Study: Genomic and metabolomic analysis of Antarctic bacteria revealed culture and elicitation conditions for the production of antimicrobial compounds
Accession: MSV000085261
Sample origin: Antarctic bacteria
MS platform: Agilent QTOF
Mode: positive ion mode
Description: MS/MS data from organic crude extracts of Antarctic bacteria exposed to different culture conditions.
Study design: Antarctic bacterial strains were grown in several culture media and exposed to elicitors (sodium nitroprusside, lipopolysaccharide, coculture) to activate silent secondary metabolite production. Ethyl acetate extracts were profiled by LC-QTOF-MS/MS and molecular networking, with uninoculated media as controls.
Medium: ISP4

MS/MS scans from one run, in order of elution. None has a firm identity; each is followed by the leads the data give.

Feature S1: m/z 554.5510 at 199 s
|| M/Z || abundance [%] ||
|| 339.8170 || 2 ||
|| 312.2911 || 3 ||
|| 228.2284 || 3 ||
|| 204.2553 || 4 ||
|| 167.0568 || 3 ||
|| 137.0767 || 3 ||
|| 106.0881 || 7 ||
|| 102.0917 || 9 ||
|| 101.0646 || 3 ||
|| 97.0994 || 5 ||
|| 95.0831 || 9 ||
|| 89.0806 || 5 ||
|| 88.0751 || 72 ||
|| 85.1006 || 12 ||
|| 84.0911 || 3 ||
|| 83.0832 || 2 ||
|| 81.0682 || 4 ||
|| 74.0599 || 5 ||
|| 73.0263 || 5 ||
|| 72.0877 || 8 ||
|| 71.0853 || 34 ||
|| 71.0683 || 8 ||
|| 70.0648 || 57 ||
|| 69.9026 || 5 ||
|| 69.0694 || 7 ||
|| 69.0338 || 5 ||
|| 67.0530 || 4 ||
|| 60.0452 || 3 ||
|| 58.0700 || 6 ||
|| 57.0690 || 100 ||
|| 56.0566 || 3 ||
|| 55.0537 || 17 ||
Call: Tentative composition C35H72NO3+. (p = 0.88).
Assigned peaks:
  55.0537: C4H7+
  57.0690: C4H9+
  69.0338: C4H5O+
  69.0694: C5H9+
  71.0853: C5H11+
  85.1006: C6H13+
  97.0994: C7H13+

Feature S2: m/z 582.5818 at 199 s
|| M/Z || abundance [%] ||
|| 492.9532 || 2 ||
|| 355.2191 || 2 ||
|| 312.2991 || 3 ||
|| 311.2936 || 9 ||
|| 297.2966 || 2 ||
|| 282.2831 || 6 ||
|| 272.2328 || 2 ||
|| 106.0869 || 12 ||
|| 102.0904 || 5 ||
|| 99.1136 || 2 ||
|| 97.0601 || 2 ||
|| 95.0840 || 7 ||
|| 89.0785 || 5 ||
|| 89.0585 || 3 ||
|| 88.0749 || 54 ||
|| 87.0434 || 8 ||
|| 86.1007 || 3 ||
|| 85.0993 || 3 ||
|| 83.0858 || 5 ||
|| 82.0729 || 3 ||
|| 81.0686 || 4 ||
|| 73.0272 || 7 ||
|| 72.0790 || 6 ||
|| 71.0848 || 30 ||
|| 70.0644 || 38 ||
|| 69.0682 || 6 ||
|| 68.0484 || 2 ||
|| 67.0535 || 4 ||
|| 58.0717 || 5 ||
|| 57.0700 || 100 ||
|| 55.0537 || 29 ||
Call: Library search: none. Ranked ion formulas (unconfirmed): C37H76NO3+ 0.69. The first would be C37H75NO3 as [M+H]+. If C37H76NO3+: fragment formulas: 311.2936 C20H39O2+, 106.0869 C4H12NO2+, 102.0904 C5H12NO+, 95.0840 C7H11+, 88.0749 C4H10NO+, 87.0434 C4H7O2+, 83.0858 C6H11+, 73.0272 C3H5O2+, 72.0790 C4H10N+, 71.0848 C5H11+, 70.0644 C4H8N+, 69.0682 C5H9+, 57.0700 C4H9+, 55.0537 C4H7+.

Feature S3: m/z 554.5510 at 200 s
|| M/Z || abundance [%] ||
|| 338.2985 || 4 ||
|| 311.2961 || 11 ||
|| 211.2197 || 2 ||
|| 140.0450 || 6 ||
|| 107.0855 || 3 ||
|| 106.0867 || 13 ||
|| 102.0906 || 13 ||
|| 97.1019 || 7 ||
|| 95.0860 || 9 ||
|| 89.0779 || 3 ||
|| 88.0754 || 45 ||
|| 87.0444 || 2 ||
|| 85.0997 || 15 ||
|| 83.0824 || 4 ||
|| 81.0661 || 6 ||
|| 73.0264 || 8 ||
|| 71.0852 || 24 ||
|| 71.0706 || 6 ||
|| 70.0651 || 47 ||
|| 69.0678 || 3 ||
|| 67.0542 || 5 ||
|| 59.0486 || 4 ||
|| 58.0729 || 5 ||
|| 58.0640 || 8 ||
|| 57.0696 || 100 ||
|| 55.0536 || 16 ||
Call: Tentative composition C35H72NO3+. (p = 0.88).
Assigned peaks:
  55.0536: C4H7+
  57.0696: C4H9+
  67.0542: C5H7+
  71.0852: C5H11+
  85.0997: C6H13+
  95.0860: C7H11+
  97.1019: C7H13+
  311.2961: C20H39O2+

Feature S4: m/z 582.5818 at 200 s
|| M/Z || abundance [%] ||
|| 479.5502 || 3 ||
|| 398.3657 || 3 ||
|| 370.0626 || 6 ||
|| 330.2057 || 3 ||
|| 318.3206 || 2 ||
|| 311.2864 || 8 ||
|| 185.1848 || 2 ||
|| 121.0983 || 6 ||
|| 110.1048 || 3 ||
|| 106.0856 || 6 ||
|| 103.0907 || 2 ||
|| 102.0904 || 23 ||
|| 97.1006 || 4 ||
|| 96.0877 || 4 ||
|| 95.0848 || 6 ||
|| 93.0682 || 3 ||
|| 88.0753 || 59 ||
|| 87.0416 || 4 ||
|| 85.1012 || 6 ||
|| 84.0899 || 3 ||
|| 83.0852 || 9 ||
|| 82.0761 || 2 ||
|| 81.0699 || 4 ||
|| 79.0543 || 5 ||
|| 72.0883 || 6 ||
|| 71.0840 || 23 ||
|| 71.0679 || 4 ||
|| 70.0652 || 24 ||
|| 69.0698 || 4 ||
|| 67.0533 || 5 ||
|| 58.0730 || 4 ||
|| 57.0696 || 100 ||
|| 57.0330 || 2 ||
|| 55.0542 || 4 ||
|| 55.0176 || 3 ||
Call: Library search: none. Ranked ion formulas (unconfirmed): C37H76NO3+ 0.52. The first would be C37H75NO3 as [M+H]+. If C37H76NO3+: fragments: 106.0856 C4H12NO2+, 102.0904 C5H12NO+, 97.1006 C7H13+, 95.0848 C7H11+, 88.0753 C4H10NO+, 85.1012 C6H13+, 83.0852 C6H11+, 79.0543 C6H7+, 71.0840 C5H11+, 70.0652 C4H8N+, 69.0698 C5H9+, 67.0533 C5H7+, 57.0696 C4H9+.

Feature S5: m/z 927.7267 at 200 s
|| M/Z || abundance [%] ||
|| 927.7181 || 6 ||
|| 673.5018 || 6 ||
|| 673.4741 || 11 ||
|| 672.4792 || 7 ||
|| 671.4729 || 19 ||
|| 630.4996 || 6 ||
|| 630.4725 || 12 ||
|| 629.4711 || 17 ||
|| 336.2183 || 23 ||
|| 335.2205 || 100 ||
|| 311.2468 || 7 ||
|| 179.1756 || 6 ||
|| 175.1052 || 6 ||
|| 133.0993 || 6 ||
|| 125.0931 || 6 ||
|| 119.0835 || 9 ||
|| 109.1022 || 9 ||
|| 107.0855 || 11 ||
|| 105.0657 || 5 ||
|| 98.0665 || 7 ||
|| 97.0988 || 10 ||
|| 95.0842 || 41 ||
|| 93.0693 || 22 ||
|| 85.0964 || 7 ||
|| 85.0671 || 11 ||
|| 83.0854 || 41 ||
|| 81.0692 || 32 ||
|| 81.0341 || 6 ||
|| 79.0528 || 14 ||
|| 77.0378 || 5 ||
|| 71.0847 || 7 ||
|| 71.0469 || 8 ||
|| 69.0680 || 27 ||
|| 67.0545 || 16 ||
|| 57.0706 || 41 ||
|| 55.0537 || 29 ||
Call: Tentative composition C55H100NaO9+.
Assigned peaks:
  55.0537: C4H7+
  57.0706: C4H9+
  67.0545: C5H7+
  69.0680: C5H9+
  71.0847: C5H11+
  77.0378: C6H5+
  81.0341: C5H5O+
  81.0692: C6H9+
  83.0854: C6H11+
  93.0693: C7H9+
  107.0855: C8H11+
  109.1022: C8H13+
  125.0931: C6H14NaO+
  927.7181: precursor

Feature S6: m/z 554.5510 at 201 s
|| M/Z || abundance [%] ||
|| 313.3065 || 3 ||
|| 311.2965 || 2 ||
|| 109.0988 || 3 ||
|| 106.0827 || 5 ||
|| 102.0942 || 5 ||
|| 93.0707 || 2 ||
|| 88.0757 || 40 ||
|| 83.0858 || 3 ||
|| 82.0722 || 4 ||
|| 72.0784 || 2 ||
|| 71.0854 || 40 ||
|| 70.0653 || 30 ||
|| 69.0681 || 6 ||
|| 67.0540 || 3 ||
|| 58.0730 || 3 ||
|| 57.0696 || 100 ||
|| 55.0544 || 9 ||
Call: Tentative composition C35H72NO3+. (p = 0.88).
Assigned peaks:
  55.0544: C4H7+
  57.0696: C4H9+
  69.0681: C5H9+
  71.0854: C5H11+

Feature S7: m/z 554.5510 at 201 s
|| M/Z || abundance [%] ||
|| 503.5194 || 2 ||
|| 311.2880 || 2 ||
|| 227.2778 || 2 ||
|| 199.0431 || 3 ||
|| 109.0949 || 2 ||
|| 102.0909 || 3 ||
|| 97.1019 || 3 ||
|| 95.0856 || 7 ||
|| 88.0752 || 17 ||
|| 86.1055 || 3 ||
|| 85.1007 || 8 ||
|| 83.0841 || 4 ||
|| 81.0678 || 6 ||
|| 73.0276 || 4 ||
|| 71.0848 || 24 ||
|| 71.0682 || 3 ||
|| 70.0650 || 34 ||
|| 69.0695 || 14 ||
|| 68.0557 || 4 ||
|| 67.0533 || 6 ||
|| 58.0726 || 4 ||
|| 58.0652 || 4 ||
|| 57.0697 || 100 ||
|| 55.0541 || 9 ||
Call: Tentative composition C35H72NO3+. (p = 0.88).
Assigned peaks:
  55.0541: C4H7+
  57.0697: C4H9+
  67.0533: C5H7+
  69.0695: C5H9+
  71.0848: C5H11+
  85.1007: C6H13+
  95.0856: C7H11+

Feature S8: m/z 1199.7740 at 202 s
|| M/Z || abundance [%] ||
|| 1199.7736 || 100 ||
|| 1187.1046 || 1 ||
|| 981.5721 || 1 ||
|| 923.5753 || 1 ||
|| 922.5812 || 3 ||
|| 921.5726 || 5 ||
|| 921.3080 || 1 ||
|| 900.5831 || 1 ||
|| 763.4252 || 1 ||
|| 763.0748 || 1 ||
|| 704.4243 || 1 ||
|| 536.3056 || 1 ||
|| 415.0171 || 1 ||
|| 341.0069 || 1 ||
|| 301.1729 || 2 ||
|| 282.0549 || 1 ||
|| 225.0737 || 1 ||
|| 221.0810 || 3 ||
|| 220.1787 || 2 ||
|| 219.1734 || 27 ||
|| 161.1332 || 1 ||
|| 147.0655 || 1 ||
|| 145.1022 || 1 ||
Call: [M+Na]+ of C73H108O12, probably Antioxidant 1010, CC(C)(C)c1cc(CCC(=O)OCC(COC(=O)CCc2cc(C(C)(C)C)c(O)c(C(C)(C)C)c2)(COC(=O)CCc2cc(C(C)(C)C)c(O)c(C(C)(C)C)c2)COC(=O)CCc2cc(C(C)(C)C)c(O)c(C(C)(C)C)c2)cc(C(C)(C)C)c1O. Class: Carboxylic acids and derivatives. (p = 0.88).
Possible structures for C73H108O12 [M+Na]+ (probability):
  88% Antioxidant 1010, CC(C)(C)c1cc(CCC(=O)OCC(COC(=O)CCc2cc(C(C)(C)C)c(O)c(C(C)(C)C)c2)(COC(=O)CCc2cc(C(C)(C)C)c(O)c(C(C)(C)C)c2)COC(=O)CCc2cc(C(C)(C)C)c(O)c(C(C)(C)C)c2)cc(C(C)(C)C)c1O
  12% other
Assigned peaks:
  145.1022: C11H13+
  221.0810: C12H13O4+
  1199.7736: precursor

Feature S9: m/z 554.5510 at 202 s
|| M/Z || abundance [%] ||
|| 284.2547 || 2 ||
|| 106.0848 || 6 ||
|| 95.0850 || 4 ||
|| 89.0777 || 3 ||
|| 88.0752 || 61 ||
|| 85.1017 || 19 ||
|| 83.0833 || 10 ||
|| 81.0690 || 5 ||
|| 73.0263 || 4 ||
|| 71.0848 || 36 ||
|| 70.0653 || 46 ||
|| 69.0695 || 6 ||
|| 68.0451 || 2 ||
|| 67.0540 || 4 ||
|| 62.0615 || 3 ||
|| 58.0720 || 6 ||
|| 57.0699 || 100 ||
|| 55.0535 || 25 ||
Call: Tentative composition C35H72NO3+. (p = 0.88).
Assigned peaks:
  55.0535: C4H7+
  57.0699: C4H9+
  67.0540: C5H7+
  69.0695: C5H9+
  71.0848: C5H11+
  81.0690: C6H9+
  85.1017: C6H13+
  95.0850: C7H11+

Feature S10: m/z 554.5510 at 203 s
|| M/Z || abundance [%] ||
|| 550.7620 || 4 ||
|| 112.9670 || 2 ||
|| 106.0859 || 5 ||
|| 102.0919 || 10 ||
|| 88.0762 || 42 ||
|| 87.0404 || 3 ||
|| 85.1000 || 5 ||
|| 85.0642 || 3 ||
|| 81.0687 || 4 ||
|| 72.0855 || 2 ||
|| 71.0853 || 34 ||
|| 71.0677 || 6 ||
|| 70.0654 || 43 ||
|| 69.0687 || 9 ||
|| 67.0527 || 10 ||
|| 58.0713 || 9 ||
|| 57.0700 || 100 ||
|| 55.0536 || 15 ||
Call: Tentative composition C35H72NO3+. (p = 0.88).
Assigned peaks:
  55.0536: C4H7+
  57.0700: C4H9+
  67.0527: C5H7+
  69.0687: C5H9+
  71.0853: C5H11+
  85.1000: C6H13+

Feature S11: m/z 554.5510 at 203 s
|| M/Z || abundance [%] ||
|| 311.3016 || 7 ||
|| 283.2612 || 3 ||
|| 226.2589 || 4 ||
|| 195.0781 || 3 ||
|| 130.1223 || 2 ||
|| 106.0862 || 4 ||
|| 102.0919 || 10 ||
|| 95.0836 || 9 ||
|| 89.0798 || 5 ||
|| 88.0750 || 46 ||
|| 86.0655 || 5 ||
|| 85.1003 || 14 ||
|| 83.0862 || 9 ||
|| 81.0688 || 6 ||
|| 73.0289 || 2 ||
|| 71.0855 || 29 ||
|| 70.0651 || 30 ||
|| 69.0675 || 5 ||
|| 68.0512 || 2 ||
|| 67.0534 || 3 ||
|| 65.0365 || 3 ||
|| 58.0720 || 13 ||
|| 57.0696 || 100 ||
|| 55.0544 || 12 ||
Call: Tentative composition C35H72NO3+. (p = 0.88).
Assigned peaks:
  55.0544: C4H7+
  57.0696: C4H9+
  71.0855: C5H11+
  81.0688: C6H9+
  83.0862: C6H11+
  85.1003: C6H13+
  95.0836: C7H11+

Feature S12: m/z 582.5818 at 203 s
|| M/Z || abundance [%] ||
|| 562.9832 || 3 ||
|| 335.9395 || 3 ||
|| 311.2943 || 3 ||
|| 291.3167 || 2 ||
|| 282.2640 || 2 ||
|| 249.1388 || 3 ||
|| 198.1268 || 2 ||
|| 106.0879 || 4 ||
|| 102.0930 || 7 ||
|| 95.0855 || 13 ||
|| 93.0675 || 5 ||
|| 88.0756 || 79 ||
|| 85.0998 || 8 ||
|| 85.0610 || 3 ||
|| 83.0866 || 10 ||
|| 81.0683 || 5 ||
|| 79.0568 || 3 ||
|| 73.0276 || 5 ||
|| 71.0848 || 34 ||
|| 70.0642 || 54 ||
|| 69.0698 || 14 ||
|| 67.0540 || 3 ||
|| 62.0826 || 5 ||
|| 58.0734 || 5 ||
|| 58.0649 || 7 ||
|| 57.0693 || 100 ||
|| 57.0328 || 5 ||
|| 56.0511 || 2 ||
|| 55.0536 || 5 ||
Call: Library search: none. Ranked ion formulas (unconfirmed): C37H76NO3+ 0.74. The first would be C37H75NO3 as [M+H]+. If C37H76NO3+: fragment formulas: 95.0855 C7H11+, 88.0756 C4H10NO+, 85.0998 C6H13+, 83.0866 C6H11+, 81.0683 C6H9+, 73.0276 C3H5O2+, 71.0848 C5H11+, 70.0642 C4H8N+, 69.0698 C5H9+, 58.0649 C3H8N+, 57.0693 C4H9+, 57.0328 C3H5O+, 55.0536 C4H7+.

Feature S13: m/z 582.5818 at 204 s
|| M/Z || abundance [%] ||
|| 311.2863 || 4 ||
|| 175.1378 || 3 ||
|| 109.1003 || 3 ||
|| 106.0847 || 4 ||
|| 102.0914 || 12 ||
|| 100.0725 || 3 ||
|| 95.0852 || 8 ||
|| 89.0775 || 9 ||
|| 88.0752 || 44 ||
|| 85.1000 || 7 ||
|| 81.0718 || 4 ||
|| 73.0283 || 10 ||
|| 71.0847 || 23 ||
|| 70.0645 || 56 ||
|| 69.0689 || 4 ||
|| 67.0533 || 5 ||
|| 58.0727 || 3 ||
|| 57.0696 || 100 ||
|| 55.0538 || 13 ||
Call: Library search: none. Ranked ion formulas (unconfirmed): C37H76NO3+ 0.67. The first would be C37H75NO3 as [M+H]+. If C37H76NO3+: fragment formulas: 106.0847 C4H12NO2+, 102.0914 C5H12NO+, 95.0852 C7H11+, 88.0752 C4H10NO+, 85.1000 C6H13+, 73.0283 C3H5O2+, 71.0847 C5H11+, 70.0645 C4H8N+, 69.0689 C5H9+, 67.0533 C5H7+, 57.0696 C4H9+, 55.0538 C4H7+.

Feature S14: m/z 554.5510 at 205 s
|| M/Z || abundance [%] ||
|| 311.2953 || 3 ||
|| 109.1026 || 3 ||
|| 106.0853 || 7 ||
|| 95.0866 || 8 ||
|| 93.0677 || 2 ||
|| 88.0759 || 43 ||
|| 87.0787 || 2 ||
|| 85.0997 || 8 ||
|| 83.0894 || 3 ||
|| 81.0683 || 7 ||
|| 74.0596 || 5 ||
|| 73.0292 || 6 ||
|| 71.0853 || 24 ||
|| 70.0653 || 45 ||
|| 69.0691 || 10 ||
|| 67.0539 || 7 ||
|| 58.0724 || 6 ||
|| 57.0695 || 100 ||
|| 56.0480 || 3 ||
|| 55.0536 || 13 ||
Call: Tentative composition C35H72NO3+. (p = 0.88).
Assigned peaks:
  55.0536: C4H7+
  57.0695: C4H9+
  67.0539: C5H7+
  69.0691: C5H9+
  71.0853: C5H11+
  73.0292: C3H5O2+
  81.0683: C6H9+
  85.0997: C6H13+
  95.0866: C7H11+

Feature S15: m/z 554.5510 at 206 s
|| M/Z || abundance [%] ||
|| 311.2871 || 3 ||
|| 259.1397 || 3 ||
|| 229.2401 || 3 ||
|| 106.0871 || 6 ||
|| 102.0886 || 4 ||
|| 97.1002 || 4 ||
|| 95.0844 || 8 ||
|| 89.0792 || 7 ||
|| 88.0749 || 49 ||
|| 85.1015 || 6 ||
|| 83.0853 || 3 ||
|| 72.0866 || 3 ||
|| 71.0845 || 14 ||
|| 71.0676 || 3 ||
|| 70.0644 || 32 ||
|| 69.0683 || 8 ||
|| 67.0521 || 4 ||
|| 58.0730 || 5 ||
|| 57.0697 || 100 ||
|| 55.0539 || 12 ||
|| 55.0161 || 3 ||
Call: Tentative composition C35H72NO3+. (p = 0.88).
Assigned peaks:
  55.0539: C4H7+
  57.0697: C4H9+
  69.0683: C5H9+
  71.0845: C5H11+
  85.1015: C6H13+
  95.0844: C7H11+
  97.1002: C7H13+

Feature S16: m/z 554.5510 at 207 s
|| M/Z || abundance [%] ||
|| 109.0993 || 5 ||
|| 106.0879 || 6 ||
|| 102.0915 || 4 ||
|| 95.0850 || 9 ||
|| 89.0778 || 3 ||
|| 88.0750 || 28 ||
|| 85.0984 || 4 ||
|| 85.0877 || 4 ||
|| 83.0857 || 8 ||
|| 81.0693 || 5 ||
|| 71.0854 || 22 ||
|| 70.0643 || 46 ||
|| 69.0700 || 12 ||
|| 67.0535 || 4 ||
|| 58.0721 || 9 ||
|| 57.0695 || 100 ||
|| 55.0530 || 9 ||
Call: Tentative composition C35H72NO3+. (p = 0.88).
Assigned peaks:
  55.0530: C4H7+
  57.0695: C4H9+
  67.0535: C5H7+
  69.0700: C5H9+
  71.0854: C5H11+
  81.0693: C6H9+
  83.0857: C6H11+
  95.0850: C7H11+
  109.0993: C8H13+
